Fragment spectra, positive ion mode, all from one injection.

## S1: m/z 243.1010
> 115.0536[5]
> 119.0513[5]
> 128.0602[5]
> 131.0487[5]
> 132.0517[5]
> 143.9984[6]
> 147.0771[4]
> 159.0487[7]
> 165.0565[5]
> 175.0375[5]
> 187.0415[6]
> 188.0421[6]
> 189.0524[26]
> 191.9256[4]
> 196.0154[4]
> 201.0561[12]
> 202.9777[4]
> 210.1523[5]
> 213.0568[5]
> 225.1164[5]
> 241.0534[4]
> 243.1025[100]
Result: The ion is C15H15O3+. Retention time: 363 s.

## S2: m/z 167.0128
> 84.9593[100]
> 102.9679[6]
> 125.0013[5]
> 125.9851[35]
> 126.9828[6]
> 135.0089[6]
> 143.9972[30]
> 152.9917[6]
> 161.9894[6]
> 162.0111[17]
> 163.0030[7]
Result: Likely inorganic or metal-containing ion. Retention time: 349 s.

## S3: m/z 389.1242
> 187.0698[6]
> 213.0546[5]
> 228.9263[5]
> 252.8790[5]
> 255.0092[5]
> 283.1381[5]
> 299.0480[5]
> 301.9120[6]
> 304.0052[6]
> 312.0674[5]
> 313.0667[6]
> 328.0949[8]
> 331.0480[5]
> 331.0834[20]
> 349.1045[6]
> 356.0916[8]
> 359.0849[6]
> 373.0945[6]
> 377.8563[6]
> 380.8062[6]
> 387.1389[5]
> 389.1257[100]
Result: Ion formula probably C20H21O8+. A better scan would help confirm this. Retention time: 354 s.

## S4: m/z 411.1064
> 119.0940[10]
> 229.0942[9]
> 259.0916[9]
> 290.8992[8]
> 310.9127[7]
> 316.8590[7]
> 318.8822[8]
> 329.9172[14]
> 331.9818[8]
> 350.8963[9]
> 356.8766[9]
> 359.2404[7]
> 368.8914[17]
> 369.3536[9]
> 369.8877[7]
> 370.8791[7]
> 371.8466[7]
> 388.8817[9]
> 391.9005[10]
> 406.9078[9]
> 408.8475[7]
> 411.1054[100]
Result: Ion formula probably C20H20NaO8+. A better scan would help confirm this. Retention time: 362 s.

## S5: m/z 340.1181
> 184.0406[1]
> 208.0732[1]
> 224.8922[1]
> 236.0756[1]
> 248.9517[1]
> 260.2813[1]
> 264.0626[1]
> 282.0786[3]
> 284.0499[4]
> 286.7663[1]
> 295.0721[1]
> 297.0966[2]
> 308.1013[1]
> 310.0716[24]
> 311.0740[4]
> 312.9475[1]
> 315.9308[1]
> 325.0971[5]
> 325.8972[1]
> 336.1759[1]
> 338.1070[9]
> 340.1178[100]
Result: Ion formula probably C19H18NO5+. Retention time: 355 s.
Peak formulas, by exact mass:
  340.1178 = C19H18NO5+ precursor
  310.0716 = C17H12NO5+ loss of C2H6
  184.0406 = C11H6NO2+ loss of C8H12O3

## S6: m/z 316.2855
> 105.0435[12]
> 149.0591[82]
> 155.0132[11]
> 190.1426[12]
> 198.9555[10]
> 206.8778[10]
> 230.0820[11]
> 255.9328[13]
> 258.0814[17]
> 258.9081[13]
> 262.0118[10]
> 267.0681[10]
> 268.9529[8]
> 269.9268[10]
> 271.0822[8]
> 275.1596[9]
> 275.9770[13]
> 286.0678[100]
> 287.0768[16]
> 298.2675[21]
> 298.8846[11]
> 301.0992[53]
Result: Ion formula probably C18H38NO3+. A better scan would help confirm this. Retention time: 361 s.

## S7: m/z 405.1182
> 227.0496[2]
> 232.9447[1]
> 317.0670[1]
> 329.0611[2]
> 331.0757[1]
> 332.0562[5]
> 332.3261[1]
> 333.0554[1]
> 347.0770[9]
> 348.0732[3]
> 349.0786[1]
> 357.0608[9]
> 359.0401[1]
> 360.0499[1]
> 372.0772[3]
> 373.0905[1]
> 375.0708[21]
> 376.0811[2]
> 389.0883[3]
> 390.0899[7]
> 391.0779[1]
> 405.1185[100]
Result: Tentatively 5,7-Dihydroxy-3,6,8,3',4'-pentamethoxyflavone, COc1ccc(-c2oc3c(OC)c(O)c(OC)c(O)c3c(=O)c2OC)cc1OC or a related isomer (C20H20O9, [M+H]+). Class: Flavonoids. Retention time: 357 s.
Peak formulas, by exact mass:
  405.1185 = C20H21O9+ precursor
  389.0883 = C19H17O9+ loss of CH4
  375.0708 = C18H15O9+ loss of C2H6
  373.0905 = C19H17O8+ loss of CH4O
  357.0608 = C18H13O8+ loss of C2H8O
  347.0770 = C17H15O8+ loss of C3H6O
  317.0670 = C16H13O7+ loss of C4H8O2
Candidates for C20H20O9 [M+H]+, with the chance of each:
  COc1ccc(-c2oc3c(OC)c(OC)c(O)c(O)c3c(=O)c2OC)cc1OC (0.16)
  5,7-Dihydroxy-3,6,8,3',4'-pentamethoxyflavone, COc1ccc(-c2oc3c(OC)c(O)c(OC)c(O)c3c(=O)c2OC)cc1OC (0.11)
  3,5-dihydroxy-6,7,8,3',4'-pentamethoxyflavone, COc1ccc(-c2oc3c(OC)c(OC)c(OC)c(O)c3c(=O)c2O)cc1OC (0.04)
  other (0.69)

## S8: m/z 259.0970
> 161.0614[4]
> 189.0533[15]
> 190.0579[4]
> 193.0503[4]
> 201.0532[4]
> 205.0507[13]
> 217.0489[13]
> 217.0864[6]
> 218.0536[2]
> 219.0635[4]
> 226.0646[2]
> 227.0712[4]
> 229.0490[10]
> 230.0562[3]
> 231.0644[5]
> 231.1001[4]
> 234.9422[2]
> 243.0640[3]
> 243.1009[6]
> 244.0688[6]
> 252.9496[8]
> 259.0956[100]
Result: Ion C15H15O4+, likely [M+H]+ of C15H14O4; structure open. Retention time: 366 s.
Peak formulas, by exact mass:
  259.0956 = C15H15O4+ precursor
  243.0640 = C14H11O4+ loss of CH4
  231.1001 = C14H15O3+ loss of CO
  231.0644 = C13H11O4+ loss of C2H4
  229.0490 = C13H9O4+ loss of C2H6
  227.0712 = C14H11O3+ loss of CH4O
  219.0635 = C12H11O4+ loss of C3H4
  217.0864 = C13H13O3+ loss of C2H2O
  217.0489 = C12H9O4+ loss of C3H6
  205.0507 = C11H9O4+ loss of C4H6
  201.0532 = C12H9O3+ loss of C3H6O
  193.0503 = C10H9O4+ loss of C5H6
  189.0533 = C11H9O3+ loss of C4H6O

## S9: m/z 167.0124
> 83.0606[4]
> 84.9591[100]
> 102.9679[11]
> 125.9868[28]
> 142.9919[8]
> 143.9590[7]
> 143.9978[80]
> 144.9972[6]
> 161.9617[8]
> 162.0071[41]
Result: Likely inorganic or metal-containing ion. Retention time: 350 s.

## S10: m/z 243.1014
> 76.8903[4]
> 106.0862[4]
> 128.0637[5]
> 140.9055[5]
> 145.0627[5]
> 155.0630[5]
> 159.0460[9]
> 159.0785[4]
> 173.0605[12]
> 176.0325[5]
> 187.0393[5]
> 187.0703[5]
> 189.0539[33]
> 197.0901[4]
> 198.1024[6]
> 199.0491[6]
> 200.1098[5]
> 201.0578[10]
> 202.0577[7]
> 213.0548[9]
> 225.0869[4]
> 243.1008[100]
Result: The ion is C15H15O3+. Retention time: 366 s.

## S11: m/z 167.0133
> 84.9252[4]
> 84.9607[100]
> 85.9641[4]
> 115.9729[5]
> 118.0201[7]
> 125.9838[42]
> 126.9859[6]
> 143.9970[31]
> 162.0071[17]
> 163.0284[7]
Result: Likely inorganic or metal-containing ion. Retention time: 351 s.

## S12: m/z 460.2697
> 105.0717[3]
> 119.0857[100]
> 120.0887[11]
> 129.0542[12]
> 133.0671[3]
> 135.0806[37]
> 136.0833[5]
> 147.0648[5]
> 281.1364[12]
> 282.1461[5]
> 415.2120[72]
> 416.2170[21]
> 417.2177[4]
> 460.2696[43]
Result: Ion formula probably C26H38NO6+. Retention time: 365 s.
Peak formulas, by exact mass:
  460.2696 = C26H38NO6+ precursor
  415.2120 = C24H31O6+ loss of C2H7N
  281.1364 = C15H21O5+ loss of C11H17NO
  147.0648 = C6H11O4+
  135.0806 = C9H11O+
  129.0542 = C6H9O3+
  119.0857 = C9H11+

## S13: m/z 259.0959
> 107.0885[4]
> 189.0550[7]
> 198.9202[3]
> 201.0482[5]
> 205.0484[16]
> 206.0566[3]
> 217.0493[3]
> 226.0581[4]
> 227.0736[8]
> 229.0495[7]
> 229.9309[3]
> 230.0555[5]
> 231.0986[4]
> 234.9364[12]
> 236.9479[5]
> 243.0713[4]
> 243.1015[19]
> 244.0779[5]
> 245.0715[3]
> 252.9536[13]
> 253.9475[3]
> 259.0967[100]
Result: Ion formula probably C15H15O4+. Retention time: 364 s.

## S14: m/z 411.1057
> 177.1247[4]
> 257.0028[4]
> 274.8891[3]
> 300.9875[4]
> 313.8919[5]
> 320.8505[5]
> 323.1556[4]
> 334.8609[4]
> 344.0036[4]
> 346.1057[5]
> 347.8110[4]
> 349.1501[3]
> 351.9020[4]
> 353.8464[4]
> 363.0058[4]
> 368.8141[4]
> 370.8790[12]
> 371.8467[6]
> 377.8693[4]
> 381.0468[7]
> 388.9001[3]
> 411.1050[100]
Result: Ion formula probably C20H20NaO8+. A better scan would help confirm this. Retention time: 360 s.

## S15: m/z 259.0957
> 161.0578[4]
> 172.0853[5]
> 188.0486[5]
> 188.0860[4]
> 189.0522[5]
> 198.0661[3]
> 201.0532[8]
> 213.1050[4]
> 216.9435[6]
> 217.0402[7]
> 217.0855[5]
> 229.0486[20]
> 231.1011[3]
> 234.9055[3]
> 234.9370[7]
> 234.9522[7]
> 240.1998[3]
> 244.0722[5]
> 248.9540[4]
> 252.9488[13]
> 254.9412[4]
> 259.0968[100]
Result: Ion formula probably C15H15O4+. Retention time: 361 s.

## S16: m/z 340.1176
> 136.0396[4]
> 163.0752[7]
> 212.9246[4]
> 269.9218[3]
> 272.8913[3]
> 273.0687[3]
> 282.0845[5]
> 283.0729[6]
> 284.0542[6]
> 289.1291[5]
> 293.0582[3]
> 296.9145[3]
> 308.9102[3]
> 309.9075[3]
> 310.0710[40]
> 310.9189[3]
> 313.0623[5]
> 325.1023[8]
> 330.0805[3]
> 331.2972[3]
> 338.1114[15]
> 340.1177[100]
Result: Ion formula probably C19H18NO5+. A better scan would help confirm this. Retention time: 357 s.
Peak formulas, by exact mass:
  310.0710 = C17H12NO5+ loss of C2H6
  284.0542 = C15H10NO5+ loss of C4H8
  163.0752 = C10H11O2+ loss of C9H7NO3
  136.0396 = C7H6NO2+

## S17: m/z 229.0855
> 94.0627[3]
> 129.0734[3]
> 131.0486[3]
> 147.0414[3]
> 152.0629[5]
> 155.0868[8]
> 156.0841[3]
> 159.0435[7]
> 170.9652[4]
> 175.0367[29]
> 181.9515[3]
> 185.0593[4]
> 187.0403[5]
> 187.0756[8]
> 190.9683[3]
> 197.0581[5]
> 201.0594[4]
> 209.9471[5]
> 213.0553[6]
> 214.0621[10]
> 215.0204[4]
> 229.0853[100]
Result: Ion C14H13O3+, likely [M+H]+ of C14H12O3; structure open. Class: Coumarins and derivatives. Retention time: 357 s.
Peak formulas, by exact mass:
  229.0853 = C14H13O3+ precursor
  213.0553 = C13H9O3+ loss of CH4
  197.0581 = C13H9O2+ loss of CH4O
  187.0756 = C12H11O2+ loss of C2H2O
  187.0403 = C11H7O3+ loss of C3H6
  185.0593 = C12H9O2+ loss of C2H4O
  159.0435 = C10H7O2+ loss of C4H6O
  155.0868 = C12H11+ loss of C2H2O3
  131.0486 = C9H7O+ loss of C5H6O2
Candidates, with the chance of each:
  angenomalin, C=C(C)C1Cc2c(ccc3ccc(=O)oc23)O1 as [M+H]+ (0.15)
  2-prop-1-en-2-yl-2,3-dihydrofuro[2,3-g]chromen-6-one, C=C(C)C1Cc2cc3oc(=O)ccc3cc2O1 as [M+H]+ (0.11)
  Marmesin, CC(C)(O)C1Cc2cc3ccc(=O)oc3cc2O1 as [M+H-H2O]+ (0.09)
  other (0.65)

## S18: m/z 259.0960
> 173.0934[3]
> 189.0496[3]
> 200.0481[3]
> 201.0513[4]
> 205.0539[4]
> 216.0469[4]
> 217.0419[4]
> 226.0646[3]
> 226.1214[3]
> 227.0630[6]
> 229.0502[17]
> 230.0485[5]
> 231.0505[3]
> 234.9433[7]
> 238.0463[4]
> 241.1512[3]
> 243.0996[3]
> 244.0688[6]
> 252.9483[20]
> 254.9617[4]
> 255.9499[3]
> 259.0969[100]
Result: Ion formula probably C15H15O4+. Retention time: 360 s.

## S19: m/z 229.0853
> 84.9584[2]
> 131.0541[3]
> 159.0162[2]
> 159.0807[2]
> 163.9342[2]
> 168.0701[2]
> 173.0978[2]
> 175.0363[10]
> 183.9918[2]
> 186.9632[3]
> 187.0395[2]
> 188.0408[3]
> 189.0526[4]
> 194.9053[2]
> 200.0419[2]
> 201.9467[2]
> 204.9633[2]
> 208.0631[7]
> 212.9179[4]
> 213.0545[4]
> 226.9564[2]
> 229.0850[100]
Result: The ion is C14H13O3+. A better scan would help confirm this. Retention time: 352 s.

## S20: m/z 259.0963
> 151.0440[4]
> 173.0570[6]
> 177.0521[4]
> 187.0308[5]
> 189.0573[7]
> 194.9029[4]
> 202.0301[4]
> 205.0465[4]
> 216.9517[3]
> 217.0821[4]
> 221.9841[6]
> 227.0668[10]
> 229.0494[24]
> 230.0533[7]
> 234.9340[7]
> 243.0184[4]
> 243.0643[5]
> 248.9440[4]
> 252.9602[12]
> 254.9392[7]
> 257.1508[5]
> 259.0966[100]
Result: Ion formula probably C15H15O4+. Retention time: 355 s.

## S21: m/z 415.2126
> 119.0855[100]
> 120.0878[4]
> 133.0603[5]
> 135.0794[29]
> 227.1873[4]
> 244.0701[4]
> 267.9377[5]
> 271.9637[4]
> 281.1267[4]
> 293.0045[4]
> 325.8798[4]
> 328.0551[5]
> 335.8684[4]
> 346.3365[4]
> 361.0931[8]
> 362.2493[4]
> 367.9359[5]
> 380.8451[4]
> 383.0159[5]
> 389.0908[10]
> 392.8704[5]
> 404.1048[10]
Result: Ion C24H31O6+, likely [M+H]+ of C24H30O6; structure open. A better scan would help confirm this. Retention time: 346 s.
Peak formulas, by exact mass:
  135.0794 = C9H11O+
  119.0855 = C9H11+

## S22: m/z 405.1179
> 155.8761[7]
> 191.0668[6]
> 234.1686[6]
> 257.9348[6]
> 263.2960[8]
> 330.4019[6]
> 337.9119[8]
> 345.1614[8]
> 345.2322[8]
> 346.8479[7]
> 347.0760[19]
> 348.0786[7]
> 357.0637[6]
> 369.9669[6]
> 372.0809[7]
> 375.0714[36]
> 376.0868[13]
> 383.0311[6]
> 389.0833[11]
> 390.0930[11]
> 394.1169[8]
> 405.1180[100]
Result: Ion C20H21O9+, likely [M+H]+ of C20H20O9; structure open. Retention time: 360 s.

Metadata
Sample origin: Citrus sinensis
Acquired on: maXis 4G
Preparation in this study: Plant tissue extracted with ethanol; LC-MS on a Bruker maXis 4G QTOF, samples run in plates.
Genotype: rootstock: Sour Orange
Hlb disease rating: 4
Strain: Parson Brown
Health: Sick
Material: Budwood
Project: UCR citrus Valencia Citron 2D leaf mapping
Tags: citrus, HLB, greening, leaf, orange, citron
